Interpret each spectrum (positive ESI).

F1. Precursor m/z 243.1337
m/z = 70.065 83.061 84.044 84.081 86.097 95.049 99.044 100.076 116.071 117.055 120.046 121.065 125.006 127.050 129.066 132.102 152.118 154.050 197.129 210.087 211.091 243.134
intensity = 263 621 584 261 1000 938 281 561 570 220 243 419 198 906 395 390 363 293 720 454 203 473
label = [C4H8N+] [C4H7N2+] [C4H6NO+] [C5H10N+] [C5H12N+] [C6H7O+] [C5H7O2+] [C5H10NO+] [C5H10NO2+] [C5H9O3+] - [C8H9O+] - [C5H7N2O2+] [C5H9N2O2+] [C6H14NO2+] - [C7H8NO3+ (C4H11NO lost)] [C10H17N2O2+ (CH2O2 lost)] - - [C11H19N2O4+ (precursor)]
Call: Best ion formula, uncertain: C11H19N2O4+. Likely class: Carboxylic acids and derivatives. Estimated probability 0.59. RT = 0.6 min

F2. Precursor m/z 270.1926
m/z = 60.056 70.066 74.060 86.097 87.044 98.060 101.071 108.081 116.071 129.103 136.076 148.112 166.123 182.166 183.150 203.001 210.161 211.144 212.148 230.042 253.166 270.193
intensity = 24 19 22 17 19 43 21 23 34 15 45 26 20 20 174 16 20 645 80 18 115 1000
label = - - - - - [C5H8NO+] - - [C5H10NO2+] - [C8H10NO+] - - - [C10H19N2O+ (C2H5N3O lost)] - - [C11H19N2O2+ (CH5N3 lost)] - - [C12H21N4O2+ (NH3 lost)] [C12H24N5O2+ (precursor)]
Call: Tentatively cyclo(L-Leu-Arg), CC(C)CC1NC(=O)C(CCCNC(=N)N)NC1=O or a related isomer (C12H23N5O2, [M+H]+). Likely class: Carboxylic acids and derivatives. Estimated probability 0.51. RT = 0.8 min.
Candidates for C12H23N5O2 [M+H]+, with the chance of each: cyclo(L-Leu-Arg), CC(C)CC1NC(=O)C(CCCNC(=N)N)NC1=O 0.36 | CCC(C)C1NC(=O)C(CCCNC(=N)N)NC1=O (in silico) 0.08 | other 0.56

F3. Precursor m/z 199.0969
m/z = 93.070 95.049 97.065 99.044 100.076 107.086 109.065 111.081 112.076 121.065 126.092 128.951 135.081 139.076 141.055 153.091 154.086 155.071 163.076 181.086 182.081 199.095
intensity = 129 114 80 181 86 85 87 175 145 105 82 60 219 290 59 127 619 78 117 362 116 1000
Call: Neutral losses: H2O to 181.086, CH2O2 to 153.091, C2H4O2 to 139.076, CH2O2 + H2O to 135.081. By mass alone: 155.071 C8H11O3+, 154.086 C8H12NO2+, 153.091 C9H13O2+, 141.055 C7H9O3+, 139.076 C8H11O2+, 135.081 C9H11O+, 126.092 C7H12NO+, 121.065 C8H9O+, 111.081 C7H11O+, 109.065 C7H9O+, 107.086 C8H11+, 99.044 C5H7O2+, 97.065 C6H9O+, 95.049 C6H7O+, 93.070 C7H9+. RT = 0.7 min

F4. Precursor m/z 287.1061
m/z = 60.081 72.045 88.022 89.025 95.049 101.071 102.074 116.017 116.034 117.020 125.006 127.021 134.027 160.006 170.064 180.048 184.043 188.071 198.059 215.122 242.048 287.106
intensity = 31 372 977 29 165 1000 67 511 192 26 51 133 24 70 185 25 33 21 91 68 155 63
label = - [C3H6NO+] [C3H6NS+] - [C6H7O+] [C4H9N2O+] - [C4H6NOS+] [C4H6NO3+] - [C6H5OS+] [C6H7OS+] - [C5H6NO3S+] [C8H12NOS+] - - - [C9H12NO2S+ (C3H7NO2 lost)] [C10H19N2OS+ (C2O3 lost)] [C10H12NO4S+ (C2H7N lost)] [C12H19N2O4S+ (precursor)]
Call: Likely formula C12H18N2O4S ([M+H]+, ion C12H19N2O4S+). Estimated probability 0.82. RT = 0.8 min.
Candidates for C12H18N2O4S [M+H]+, with the chance of each: CN(C)Cc1ccc(CSCCNC(=O)C(=O)O)o1 (in silico) 0.22 | other 0.78

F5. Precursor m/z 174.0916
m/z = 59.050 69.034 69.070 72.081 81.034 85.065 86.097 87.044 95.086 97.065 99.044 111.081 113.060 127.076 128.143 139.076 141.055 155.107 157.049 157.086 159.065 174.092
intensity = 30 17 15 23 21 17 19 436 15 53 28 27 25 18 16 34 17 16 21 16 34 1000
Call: Composition C11H12NO+; not identified further. This scan alone may not settle the call. RT = 0.7 min

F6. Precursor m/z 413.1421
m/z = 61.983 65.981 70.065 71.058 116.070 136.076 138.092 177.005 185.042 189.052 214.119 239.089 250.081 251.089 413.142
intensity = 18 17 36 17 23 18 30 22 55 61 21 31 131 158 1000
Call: Neutral losses: C6H10O5 to 251.089. By mass alone: 138.092 C8H12NO+, 136.076 C8H10NO+, 116.070 C5H10NO2+, 70.065 C4H8N+. RT = 0.9 min

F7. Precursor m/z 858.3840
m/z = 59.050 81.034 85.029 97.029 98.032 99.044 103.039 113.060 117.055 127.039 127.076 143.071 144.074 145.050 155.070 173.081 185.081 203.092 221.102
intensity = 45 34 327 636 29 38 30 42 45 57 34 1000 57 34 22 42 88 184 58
label = [C3H7O+] - [C4H5O2+] [C5H5O2+] - - - [C6H9O2+] [C5H9O3+] [C6H7O3+] - [C7H11O3+] - - - [C8H13O4+] [C9H13O4+] [C9H15O5+] [C9H17O6+]
Call: Best ion formula, uncertain: C33H64NO24+. Estimated probability 0.58. RT = 0.7 min

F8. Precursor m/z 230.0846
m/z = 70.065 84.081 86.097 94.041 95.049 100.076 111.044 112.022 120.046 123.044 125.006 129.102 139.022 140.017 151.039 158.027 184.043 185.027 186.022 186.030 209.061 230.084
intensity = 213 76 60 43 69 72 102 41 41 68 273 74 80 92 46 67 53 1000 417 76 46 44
label = [C4H8N+] [C5H10N+] [C5H12N+] - [C6H7O+] [C5H10NO+] [C6H7O2+] [C5H6NS+] - [C7H7O2+] [C6H5OS+] - [C7H7OS+ (C3H9NO2 lost)] [C6H6NOS+ (C4H10O2 lost)] [C8H7O3+ (C2H9NS lost)] [C6H8NO2S+ (C4H8O lost)] [C8H10NO2S+ (C2H6O lost)] [C8H9O3S+ (C2H7N lost)] [C7H8NO3S+ (C3H8 lost)] - - [C10H16NO3S+ (precursor)]
Call: Likely formula C10H15NO3S ([M+H]+, ion C10H16NO3S+). Estimated probability 0.76. RT = 0.7 min

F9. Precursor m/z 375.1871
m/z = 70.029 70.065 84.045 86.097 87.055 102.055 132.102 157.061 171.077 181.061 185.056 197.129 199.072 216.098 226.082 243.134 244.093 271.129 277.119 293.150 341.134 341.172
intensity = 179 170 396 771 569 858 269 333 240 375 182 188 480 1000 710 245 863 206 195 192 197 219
label = [C3H4NO+] [C4H8N+] [C4H6NO+] [C5H12N+] [C3H7N2O+] [C4H8NO2+] [C6H14NO2+] [C6H9N2O3+] [C7H11N2O3+] [C8H9N2O3+] [C7H9N2O4+] [C10H17N2O2+] [C8H11N2O4+] [C8H14N3O4+] [C9H12N3O4+] [C11H19N2O4+] [C9H14N3O5+] [C12H19N2O5+] [C14H17N2O4+ (CH10N2O3 lost)] - - -
Call: Tentatively Asn-Glu-Ile, CCC(C)C(NC(=O)C(CCC(=O)O)NC(=O)C(N)CC(N)=O)C(=O)O or a related isomer (C15H26N4O7, [M+H]+). Estimated probability 0.52. RT = 0.8 min.
Candidates for C15H26N4O7 [M+H]+, with the chance of each: Asn-Glu-Ile, CCC(C)C(NC(=O)C(CCC(=O)O)NC(=O)C(N)CC(N)=O)C(=O)O 0.34 | Asn-Glu-Leu, CC(C)CC(NC(=O)C(CCC(=O)O)NC(=O)C(N)CC(N)=O)C(=O)O 0.03 | other 0.63

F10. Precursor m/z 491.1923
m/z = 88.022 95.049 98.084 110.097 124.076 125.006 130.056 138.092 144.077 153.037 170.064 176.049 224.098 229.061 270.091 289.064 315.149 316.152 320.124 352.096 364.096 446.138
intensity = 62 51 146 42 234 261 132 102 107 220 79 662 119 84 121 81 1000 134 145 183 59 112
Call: By mass alone: 144.077 C5H10N3O2+, 138.092 C8H12NO+, 124.076 C7H10NO+, 95.049 C6H7O+. RT = 0.6 min

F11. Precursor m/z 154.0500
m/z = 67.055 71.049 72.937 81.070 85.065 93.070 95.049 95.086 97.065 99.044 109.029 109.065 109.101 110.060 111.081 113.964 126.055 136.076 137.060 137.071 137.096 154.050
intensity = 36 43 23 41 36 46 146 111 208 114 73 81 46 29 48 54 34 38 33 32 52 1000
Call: Best ion formula, uncertain: C7H8NO3+. RT = 0.6 min

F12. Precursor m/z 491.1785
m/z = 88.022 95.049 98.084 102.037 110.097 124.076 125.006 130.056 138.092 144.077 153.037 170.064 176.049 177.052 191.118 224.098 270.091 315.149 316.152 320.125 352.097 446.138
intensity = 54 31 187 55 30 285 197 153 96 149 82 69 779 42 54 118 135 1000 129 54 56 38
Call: By mass alone: 144.077 C5H10N3O2+, 138.092 C8H12NO+, 124.076 C7H10NO+. Ranked ion formulas (unconfirmed): C23H31N4O4S2+ 0.17. RT = 0.7 min

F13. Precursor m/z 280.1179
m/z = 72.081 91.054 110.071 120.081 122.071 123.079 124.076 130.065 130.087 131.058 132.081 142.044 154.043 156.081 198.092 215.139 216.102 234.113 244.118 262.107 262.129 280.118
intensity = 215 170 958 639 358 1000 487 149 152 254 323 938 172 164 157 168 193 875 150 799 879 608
label = [C4H10N+] [C7H7+] - [C8H10N+] - - [C7H10NO+] [C9H8N+] [C6H12NO2+] - [C9H10N+] - - [C11H10N+] [C13H12NO+ (CH6O4 lost)] - [C13H14NO2+ (CH2O2 + H2O lost)] [C13H16NO3+ (CH2O2 lost)] - [C14H16NO4+ (H2O lost)] - [C14H18NO5+ (precursor)]
Call: Best ion formula, uncertain: C14H18NO5+. Estimated probability 0.60. RT = 0.6 min

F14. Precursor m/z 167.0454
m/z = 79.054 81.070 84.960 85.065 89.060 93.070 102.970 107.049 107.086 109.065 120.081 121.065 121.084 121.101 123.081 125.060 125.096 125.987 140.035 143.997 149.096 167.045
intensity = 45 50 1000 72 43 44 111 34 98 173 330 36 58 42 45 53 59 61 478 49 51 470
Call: Likely formula C7H6N2O3 ([M+H]+, ion C7H7N2O3+). Some main peaks are unassigned, so the spectrum may be mixed. RT = 0.8 min

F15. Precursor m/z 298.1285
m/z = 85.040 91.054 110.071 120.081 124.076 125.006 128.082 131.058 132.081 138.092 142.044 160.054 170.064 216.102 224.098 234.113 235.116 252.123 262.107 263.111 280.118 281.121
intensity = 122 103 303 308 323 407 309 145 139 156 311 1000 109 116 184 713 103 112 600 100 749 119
label = - [C7H7+] - [C8H10N+] [C7H10NO+] - - - [C9H10N+] [C8H12NO+] - - - [C13H14NO2+ (CH6O4 lost)] - [C13H16NO3+ (CH2O2 + H2O lost)] - [C13H18NO4+ (CH2O2 lost)] [C14H16NO4+ (2 H2O lost)] - [C14H18NO5+ (H2O lost)] -
Call: Composition C14H20NO6+; not identified further. Estimated probability 0.91. RT = 0.6 min

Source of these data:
Sample origin: Homo sapiens
MS platform: Q Exactive
Study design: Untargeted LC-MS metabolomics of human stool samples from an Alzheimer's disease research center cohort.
Run details: material: stool
Dataset: U19 Stanford ADRC Samples
Accession: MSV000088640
